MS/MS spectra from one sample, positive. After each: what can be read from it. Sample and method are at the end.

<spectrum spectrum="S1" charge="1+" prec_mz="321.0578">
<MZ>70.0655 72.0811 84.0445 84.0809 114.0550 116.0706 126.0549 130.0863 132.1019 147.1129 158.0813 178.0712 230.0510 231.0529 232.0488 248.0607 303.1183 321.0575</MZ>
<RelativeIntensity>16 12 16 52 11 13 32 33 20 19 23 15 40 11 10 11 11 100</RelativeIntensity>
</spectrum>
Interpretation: Small ions: 158.0813 C7H12NO3+, 130.0863 C6H12NO2+, 116.0706 C5H10NO2+, 114.0550 C5H8NO2+, 84.0809 C5H10N+, 84.0445 C4H6NO+, 72.0811 C4H10N+, 70.0655 C4H8N+. tR 0.3 min.

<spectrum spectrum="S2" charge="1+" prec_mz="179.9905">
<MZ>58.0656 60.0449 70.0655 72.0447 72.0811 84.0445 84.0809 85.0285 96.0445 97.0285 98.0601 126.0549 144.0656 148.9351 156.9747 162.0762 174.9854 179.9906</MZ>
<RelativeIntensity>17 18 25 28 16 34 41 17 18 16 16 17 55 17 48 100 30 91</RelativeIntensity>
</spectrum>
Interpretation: Tentative composition C5H3NNaO5+. Possibly formed in the source. Some main peaks are unassigned, so the spectrum may be mixed. tR 0.2 min.

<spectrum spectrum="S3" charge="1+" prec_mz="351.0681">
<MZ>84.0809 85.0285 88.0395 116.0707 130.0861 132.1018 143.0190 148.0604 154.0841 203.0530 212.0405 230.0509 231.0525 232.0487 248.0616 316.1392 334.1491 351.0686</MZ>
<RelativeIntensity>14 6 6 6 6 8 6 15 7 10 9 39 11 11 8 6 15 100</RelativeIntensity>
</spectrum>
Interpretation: Small ions: 116.0707 C5H10NO2+, 88.0395 C3H6NO2+, 85.0285 C4H5O2+, 84.0809 C5H10N+. tR 0.3 min.

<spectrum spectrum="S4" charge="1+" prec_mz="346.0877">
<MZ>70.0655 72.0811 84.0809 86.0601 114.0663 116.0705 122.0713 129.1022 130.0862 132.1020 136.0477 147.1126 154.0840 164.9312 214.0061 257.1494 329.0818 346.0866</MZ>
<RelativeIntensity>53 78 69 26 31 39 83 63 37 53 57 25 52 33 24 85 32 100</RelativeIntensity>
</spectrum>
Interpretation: Small ions: 132.1020 C6H14NO2+, 122.0713 C6H8N3+, 116.0705 C5H10NO2+, 86.0601 C4H8NO+, 84.0809 C5H10N+, 72.0811 C4H10N+, 70.0655 C4H8N+. tR 0.3 min.

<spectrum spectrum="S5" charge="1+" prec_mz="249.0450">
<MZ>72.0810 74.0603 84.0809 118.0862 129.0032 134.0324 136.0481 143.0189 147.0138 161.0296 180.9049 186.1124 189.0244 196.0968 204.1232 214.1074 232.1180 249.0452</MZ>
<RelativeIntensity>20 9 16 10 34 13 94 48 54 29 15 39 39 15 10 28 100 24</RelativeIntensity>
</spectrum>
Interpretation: Neutral losses: C2H4O2 to 189.0244. tR 0.3 min.

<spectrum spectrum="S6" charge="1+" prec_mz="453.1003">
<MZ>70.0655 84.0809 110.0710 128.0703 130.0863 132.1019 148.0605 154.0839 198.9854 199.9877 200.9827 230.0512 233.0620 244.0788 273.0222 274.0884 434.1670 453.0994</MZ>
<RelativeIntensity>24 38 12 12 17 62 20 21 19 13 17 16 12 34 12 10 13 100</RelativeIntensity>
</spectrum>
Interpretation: Tentatively glycerol-3-phosphoethanolamine, NCCOP(=O)(O)OCC(O)CO or a related isomer (C5H14NO6P, [2M+Na]+). Another ion of the same compound would help confirm this. tR 0.3 min.
Peak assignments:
70.0655: C4H8N+
84.0809: C5H10N+
128.0703: C6H10NO2+
130.0863: C6H12NO2+
132.1019: C6H14NO2+
148.0605: C5H10NO4+
230.0512: C5H12NO9+
233.0620: C4H13N2O9+
453.0994: C10H28N2NaO12P2+ precursor

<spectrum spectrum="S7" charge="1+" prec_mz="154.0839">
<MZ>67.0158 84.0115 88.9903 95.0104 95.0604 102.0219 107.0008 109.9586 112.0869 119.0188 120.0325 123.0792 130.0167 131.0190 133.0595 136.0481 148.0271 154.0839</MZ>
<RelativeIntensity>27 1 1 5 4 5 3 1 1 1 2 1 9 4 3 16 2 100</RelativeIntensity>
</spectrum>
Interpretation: Tentative composition C6H13NNaO2+. tR 0.3 min.

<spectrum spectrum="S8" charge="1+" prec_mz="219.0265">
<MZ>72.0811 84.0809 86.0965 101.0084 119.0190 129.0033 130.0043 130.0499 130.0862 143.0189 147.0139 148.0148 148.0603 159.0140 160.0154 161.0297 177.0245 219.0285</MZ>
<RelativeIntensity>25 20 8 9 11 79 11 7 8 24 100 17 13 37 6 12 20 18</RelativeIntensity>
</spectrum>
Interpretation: Small ions: 130.0499 C5H8NO3+. tR 0.3 min.

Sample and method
Organism: Mus musculus
MS platform: Q Exactive
Preparation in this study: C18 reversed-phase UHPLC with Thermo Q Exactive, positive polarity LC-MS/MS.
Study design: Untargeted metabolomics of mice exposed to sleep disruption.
Strain: C57BL/6N
Method: C18 reversed-phase UHPLC, positive mode, Q Exactive
Treatment: sleep disruption (group not specified)
Project: ONR MouseStudy
Keywords: Sleep disruption
